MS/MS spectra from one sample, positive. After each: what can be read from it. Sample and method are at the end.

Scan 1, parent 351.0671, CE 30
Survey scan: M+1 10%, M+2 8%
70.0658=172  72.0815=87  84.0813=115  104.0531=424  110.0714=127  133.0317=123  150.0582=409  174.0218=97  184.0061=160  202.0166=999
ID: Low-mass fragments fit 110.0714 C5H8N3+, 84.0813 C5H10N+, 72.0815 C4H10N+, 70.0658 C4H8N+. Candidate ion formulas, none certain: C15H16ClN4O2S+ (87% of fragment height); C12H19N2O6S2+ (88% of fragment height). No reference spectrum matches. Observed at 8.0 min.

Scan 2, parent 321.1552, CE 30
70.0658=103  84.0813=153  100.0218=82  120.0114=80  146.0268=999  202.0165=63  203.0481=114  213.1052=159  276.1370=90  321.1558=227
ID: Low-mass fragments fit 84.0813 C5H10N+, 70.0658 C4H8N+. No confident formula. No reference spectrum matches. The spectrum may be mixed. Observed at 8.0 min.

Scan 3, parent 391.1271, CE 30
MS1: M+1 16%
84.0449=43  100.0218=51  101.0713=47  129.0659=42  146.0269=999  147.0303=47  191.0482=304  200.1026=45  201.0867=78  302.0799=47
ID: Ion formula probably C14H23N4O7S+. (p = 0.59). Observed at 8.0 min.
Fragment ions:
- 302.0799 = C11H16N3O5S+ loss of C3H7NO2
- 201.0867 = C8H13N2O4+ loss of C6H10N2O3S
- 200.1026 = C8H14N3O3+ loss of C6H9NO4S
- 191.0482 = C6H11N2O3S+
- 146.0269 = C5H8NO2S+
- 129.0659 = C5H9N2O2+
- 101.0713 = C4H9N2O+
- 100.0218 = C4H6NS+
- 84.0449 = C4H6NO+

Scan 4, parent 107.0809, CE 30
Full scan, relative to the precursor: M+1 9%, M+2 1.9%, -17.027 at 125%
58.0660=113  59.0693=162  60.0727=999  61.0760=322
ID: Ion formula probably C3H11N2O2+. Another ion of the same compound would help confirm this. Some main peaks are unassigned, so the spectrum may be mixed. Observed at 8.1 min.

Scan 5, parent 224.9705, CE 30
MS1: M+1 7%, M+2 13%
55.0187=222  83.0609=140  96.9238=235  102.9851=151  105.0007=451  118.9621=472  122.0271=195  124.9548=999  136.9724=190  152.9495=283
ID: Ion formula probably C6H9O3S3+. (p = 0.79). Observed at 8.1 min.
Fragment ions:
- 152.9495 = C3H5OS3+ loss of C3H4O2
- 136.9724 = C3H5O2S2+ loss of C3H4OS
- 124.9548 = C2H5S3+ loss of C4H4O3
- 118.9621 = C3H3OS2+ loss of C3H6O2S
- 105.0007 = C3H5O2S+ loss of C3H4OS2
- 102.9851 = C3H3O2S+ loss of C3H6OS2
- 55.0187 = C3H3O+ loss of C3H6O2S3

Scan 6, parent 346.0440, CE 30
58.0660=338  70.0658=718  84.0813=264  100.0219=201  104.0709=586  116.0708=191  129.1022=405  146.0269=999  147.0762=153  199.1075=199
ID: Low-mass fragments fit 129.1022 C6H13N2O+, 116.0708 C5H10NO2+, 104.0709 C4H10NO2+, 84.0813 C5H10N+, 70.0658 C4H8N+. No confident formula. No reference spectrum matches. The spectrum may be mixed. Observed at 8.1 min.

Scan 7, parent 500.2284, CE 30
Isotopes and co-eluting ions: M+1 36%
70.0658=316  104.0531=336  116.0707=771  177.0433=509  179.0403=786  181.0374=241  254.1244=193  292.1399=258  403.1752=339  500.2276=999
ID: Low-mass fragments fit 116.0707 C5H10NO2+, 70.0658 C4H8N+. No confident formula. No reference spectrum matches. Observed at 8.1 min.

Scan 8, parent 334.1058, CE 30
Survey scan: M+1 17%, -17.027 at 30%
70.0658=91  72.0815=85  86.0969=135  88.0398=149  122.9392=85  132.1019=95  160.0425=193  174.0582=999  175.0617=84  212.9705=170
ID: Low-mass fragments fit 132.1019 C6H14NO2+, 88.0398 C3H6NO2+, 86.0969 C5H12N+, 72.0815 C4H10N+, 70.0658 C4H8N+. Candidate ion formulas, none certain: C12H20N3O6S+ (81% of fragment height). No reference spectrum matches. Observed at 8.1 min.

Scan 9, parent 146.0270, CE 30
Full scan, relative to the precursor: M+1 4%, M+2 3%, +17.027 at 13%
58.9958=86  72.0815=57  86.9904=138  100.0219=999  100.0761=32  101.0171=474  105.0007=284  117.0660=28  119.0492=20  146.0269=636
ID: Ion C5H8NO2S+, likely [M+H]+ of C5H7NO2S; structure open. Class: Carboxylic acids and derivatives. (p = 0.72). Observed at 8.1 min.
Fragment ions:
- 146.0269 = precursor
- 105.0007 = C3H5O2S+ loss of C2H3N
- 100.0219 = C4H6NS+ loss of CH2O2
- 86.9904 = C3H3OS+ loss of C2H5NO
- 58.9958 = C2H3S+ loss of C3H5NO2
Chance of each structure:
- 2-methyl-4,5-dihydro-1,3-thiazole-4-carboxylic acid, CC1=NC(C(=O)O)CS1 as [M+H]+ 15%
- N-acetyl-l-cysteine, CC(=O)NC(CS)C(=O)O as [M+H-H2O]+ 7%
- 2-(ethynylamino)-3-sulfanylpropanoic acid, C#CNC(CS)C(=O)O as [M+H]+ 4%
- 3,4-dihydro-2H-1,4-thiazine-3-carboxylic acid, O=C(O)C1CSC=CN1 as [M+H]+ (in silico) 3%
- other 71%

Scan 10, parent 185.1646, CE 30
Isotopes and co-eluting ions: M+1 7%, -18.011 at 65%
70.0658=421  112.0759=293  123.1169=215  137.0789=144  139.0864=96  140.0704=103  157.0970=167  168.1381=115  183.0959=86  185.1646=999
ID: Ion formula probably C10H21N2O+. (p = 0.88). Observed at 8.1 min.
Fragment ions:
- 185.1646 = precursor
- 168.1381 = C10H18NO+ loss of NH3
- 123.1169 = C9H15+ loss of CH6N2O
- 112.0759 = C6H10NO+ loss of C4H11N
- 70.0658 = C4H8N+ loss of C6H13NO

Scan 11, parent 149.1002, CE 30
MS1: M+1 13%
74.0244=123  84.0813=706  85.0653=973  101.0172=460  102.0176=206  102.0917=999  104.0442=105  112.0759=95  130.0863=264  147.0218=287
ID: Ion formula C6H14NO3+; adduct and structure open. Class: Carboxylic acids and derivatives. What was isolated is the M+1 isotope of that ion. (p = 0.98). Observed at 8.2 min.

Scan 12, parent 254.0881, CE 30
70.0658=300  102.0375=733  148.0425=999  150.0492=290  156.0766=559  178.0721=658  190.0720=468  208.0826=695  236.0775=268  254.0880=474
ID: Mass differences fit CH2O2 to 208.0826, CH2O2 + H2O to 190.0720. Low-mass fragments fit 156.0766 C6H10N3O2+. No confident formula. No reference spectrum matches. The spectrum may be mixed. Observed at 8.2 min.

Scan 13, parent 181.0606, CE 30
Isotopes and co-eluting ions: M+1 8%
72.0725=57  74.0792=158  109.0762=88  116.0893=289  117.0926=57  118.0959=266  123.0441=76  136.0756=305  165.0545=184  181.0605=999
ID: Ion formula C8H9N2O3+; adduct and structure open. Another ion of the same compound would help confirm this. Some main peaks are unassigned, so the spectrum may be mixed. Observed at 8.2 min.

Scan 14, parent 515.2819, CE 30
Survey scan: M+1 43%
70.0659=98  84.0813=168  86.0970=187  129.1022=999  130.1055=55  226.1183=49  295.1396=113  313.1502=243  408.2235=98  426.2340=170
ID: Ion formula probably C22H39N6O8+. Another ion of the same compound would help confirm this. (p = 0.84). Observed at 8.2 min.
Fragment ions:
- 426.2340 = C19H32N5O6+ loss of C3H7NO2
- 408.2235 = C19H30N5O5+ loss of C3H9NO3
- 313.1502 = C13H21N4O5+
- 226.1183 = C10H16N3O3+
- 129.1022 = C6H13N2O+
- 86.0970 = C5H12N+
- 84.0813 = C5H10N+
- 70.0659 = C4H8N+

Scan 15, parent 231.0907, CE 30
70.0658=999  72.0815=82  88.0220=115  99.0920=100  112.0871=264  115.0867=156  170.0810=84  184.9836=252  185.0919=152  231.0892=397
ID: Low-mass fragments fit 115.0867 C5H11N2O+, 112.0871 C5H10N3+, 99.0920 C5H11N2+, 72.0815 C4H10N+, 70.0658 C4H8N+. No confident formula. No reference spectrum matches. The spectrum may be mixed. Observed at 8.2 min.

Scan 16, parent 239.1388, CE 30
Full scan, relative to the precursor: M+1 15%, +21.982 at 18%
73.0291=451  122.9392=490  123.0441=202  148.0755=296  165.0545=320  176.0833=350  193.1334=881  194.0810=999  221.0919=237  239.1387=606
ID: [M+H]+ of C12H18N2O3; probably NCCCNC(Cc1ccc(O)cc1)C(=O)O or a near isomer. Class: Carboxylic acids and derivatives. (p = 0.81). Observed at 8.2 min.
Fragment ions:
- 239.1387 = precursor
- 194.0810 = C10H12NO3+ loss of C2H7N
- 193.1334 = C11H17N2O+ loss of CH2O2
- 176.0833 = C11H12O2+•
- 165.0545 = C9H9O3+ loss of C3H10N2
- 148.0755 = C9H10NO+ loss of C3H9NO2
- 123.0441 = C7H7O2+ loss of C5H12N2O
- 73.0291 = C3H5O2+ loss of C9H14N2O
Chance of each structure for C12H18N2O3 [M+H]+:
- NCCCNC(Cc1ccc(O)cc1)C(=O)O 42%
- other 58%

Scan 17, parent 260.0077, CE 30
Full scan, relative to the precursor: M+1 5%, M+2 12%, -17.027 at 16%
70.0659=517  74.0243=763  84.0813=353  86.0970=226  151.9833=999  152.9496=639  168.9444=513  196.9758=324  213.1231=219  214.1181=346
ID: Mass differences fit C3H9NO2 to 168.9444. Low-mass fragments fit 74.0243 C2H4NO2+. No confident formula. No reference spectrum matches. Observed at 8.2 min.

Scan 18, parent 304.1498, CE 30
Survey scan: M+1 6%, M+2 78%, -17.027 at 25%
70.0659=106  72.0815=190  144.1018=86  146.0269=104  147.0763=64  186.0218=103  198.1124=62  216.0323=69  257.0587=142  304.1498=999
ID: Ion formula probably C12H22N3O6+. The call may need more than this one scan. (p = 0.67). Observed at 8.3 min.
Fragment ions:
- 304.1498 = precursor
- 198.1124 = C10H16NO3+ loss of C2H6N2O3
- 147.0763 = C5H11N2O3+ loss of C7H11NO3
- 144.1018 = C7H14NO2+ loss of C5H8N2O4
- 72.0815 = C4H10N+
- 70.0659 = C4H8N+

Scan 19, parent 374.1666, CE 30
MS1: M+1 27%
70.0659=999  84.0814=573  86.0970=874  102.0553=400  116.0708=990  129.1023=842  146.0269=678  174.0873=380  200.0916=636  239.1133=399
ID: Low-mass fragments fit 174.0873 C6H12N3O3+, 129.1023 C6H13N2O+, 116.0708 C5H10NO2+, 102.0553 C4H8NO2+, 86.0970 C5H12N+, 84.0814 C5H10N+, 70.0659 C4H8N+. Candidate ion formulas, none certain: C14H24N5O7+ (85% of fragment height). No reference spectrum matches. Observed at 8.3 min.

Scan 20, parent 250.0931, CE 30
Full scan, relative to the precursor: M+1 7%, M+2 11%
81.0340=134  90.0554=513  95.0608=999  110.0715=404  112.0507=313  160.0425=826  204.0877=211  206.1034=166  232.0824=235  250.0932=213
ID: Mass differences fit H2O to 232.0824, CO2 to 206.1034, CH2O2 to 204.0877. Low-mass fragments fit 112.0507 C4H6N3O+, 110.0715 C5H8N3+, 95.0608 C5H7N2+, 90.0554 C3H8NO2+, 81.0340 C5H5O+. No confident formula. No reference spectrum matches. Observed at 8.3 min.

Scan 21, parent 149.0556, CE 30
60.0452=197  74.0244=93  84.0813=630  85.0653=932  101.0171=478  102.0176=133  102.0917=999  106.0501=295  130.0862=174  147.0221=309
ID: Low-mass fragments fit 106.0501 C3H8NO3+, 74.0244 C2H4NO2+. No confident formula. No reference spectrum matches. The spectrum may be mixed. Observed at 8.3 min.

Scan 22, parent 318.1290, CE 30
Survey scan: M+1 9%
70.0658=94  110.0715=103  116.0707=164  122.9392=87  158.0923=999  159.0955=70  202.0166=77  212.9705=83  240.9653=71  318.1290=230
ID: Candidate ion formulas, none certain: C12H20N3O7+ (56% of fragment height). The first would be C12H19N3O7 as [M+H]+. If C12H20N3O7+: fragments: 158.0923 C6H12N3O2+, 116.0707 C5H10NO2+, 110.0715 C5H8N3+, 70.0658 C4H8N+. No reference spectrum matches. Observed at 8.3 min.

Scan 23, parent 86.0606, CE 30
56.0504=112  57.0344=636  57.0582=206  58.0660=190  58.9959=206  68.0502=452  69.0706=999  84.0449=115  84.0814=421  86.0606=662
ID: Mass differences fit H2O to 68.0502. Low-mass fragments fit 84.0449 C4H6NO+, 68.0502 C4H6N+. No confident formula. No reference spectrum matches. The spectrum may be mixed. Observed at 8.3 min.

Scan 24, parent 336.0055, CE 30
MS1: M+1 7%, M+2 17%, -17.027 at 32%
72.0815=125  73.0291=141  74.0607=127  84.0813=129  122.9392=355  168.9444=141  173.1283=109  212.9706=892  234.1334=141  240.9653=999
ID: Low-mass fragments fit 84.0813 C5H10N+, 74.0607 C3H8NO+, 73.0291 C3H5O2+, 72.0815 C4H10N+. No confident formula. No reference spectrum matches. Observed at 8.3 min.

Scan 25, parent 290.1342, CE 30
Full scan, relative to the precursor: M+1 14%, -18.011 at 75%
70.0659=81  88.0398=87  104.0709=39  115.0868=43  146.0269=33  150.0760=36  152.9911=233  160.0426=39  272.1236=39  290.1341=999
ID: Ion formula probably C11H20N3O6+. The call may need more than this one scan. (p = 0.84). Observed at 8.4 min.
Fragment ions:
- 290.1341 = precursor
- 272.1236 = C11H18N3O5+ loss of H2O
- 150.0760 = C5H12NO4+ loss of C6H8N2O2
- 115.0868 = C5H11N2O+ loss of C6H9NO5
- 104.0709 = C4H10NO2+ loss of C7H10N2O4
- 88.0398 = C3H6NO2+
- 70.0659 = C4H8N+
Chance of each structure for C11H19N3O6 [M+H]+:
- CC(=O)NC(C)C(=O)NC(CO)C(=O)NC(C)C(=O)O (in silico) 16%
- other 84%

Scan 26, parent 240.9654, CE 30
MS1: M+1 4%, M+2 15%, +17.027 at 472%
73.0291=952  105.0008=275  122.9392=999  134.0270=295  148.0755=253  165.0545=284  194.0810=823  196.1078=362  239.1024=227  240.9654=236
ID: Ion formula C6H9O4S3+; adduct and structure open. Another ion of the same compound would help confirm this. Some main peaks are unassigned, so the spectrum may be mixed. Observed at 8.4 min.

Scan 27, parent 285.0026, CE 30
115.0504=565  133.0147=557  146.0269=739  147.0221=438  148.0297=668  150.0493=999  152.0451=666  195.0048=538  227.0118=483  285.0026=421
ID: Low-mass fragments fit 152.0451 C6H6N3O2+, 115.0504 C4H7N2O2+. No confident formula. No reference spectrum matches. The spectrum may be mixed. Observed at 8.4 min.

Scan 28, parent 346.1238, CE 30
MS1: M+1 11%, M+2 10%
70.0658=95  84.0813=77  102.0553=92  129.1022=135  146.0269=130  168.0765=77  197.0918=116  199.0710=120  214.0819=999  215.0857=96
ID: Mass differences fit C5H8O4 to 214.0819. Candidate ion formulas, none certain: C13H20N3O8+ (77% of fragment height). The first would be C13H19N3O8 as [M+H]+. If C13H20N3O8+: fragment formulas: 214.0819 C8H12N3O4+, 199.0710 C8H11N2O4+, 197.0918 C9H13N2O3+, 168.0765 C7H10N3O2+, 129.1022 C6H13N2O+, 102.0553 C4H8NO2+, 84.0813 C5H10N+, 70.0658 C4H8N+. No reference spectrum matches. Observed at 8.4 min.

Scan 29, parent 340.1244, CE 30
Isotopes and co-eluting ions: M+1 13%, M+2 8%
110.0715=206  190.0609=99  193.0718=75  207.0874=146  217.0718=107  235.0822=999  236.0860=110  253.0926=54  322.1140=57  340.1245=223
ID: Candidate ion formulas, none certain: C13H18N5O6+ (82% of fragment height). The first would be C13H17N5O6 as [M+H]+. If C13H18N5O6+: fragments: 322.1140 C13H16N5O5+, 253.0926 C10H13N4O4+, 235.0822 C10H11N4O3+, 190.0609 C9H8N3O2+, 110.0715 C5H8N3+. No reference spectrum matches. Observed at 8.4 min.

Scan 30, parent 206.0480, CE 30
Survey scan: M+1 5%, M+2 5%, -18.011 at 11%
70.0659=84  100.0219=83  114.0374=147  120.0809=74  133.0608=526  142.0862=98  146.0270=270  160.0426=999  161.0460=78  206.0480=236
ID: Ion C7H12NO4S+, likely [M+H]+ of C7H11NO4S; structure open. Class: Carboxylic acids and derivatives. (p = 0.85). Observed at 8.4 min.
Fragment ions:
- 206.0480 = precursor
- 160.0426 = C6H10NO2S+ loss of CH2O2
- 146.0270 = C5H8NO2S+ loss of C2H4O2
- 142.0862 = C7H12NO2+ loss of O2S
- 114.0374 = C5H8NS+ loss of C2H4O4
- 100.0219 = C4H6NS+ loss of C3H6O4
- 70.0659 = C4H8N+ loss of C3H4O4S

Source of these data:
Sample origin: Mus musculus gut microbiota
MS platform: Thermo Q Exactive Orbitrap
Study design: Fecal microbiota from mice were cultured anaerobically with 13C-labelled inulin or 13C-cellulose to trace fiber-derived metabolites. The design pairs each mouse sample across the two fibers, and the culture medium was analysed by stable isotope-resolved metabolomics.
Sample metadata: method: HILIC positive mode; material: culture medium of fecal microbiota; time: 24 h; treatment: 13C-cellulose; dose: 4 g/L
Study: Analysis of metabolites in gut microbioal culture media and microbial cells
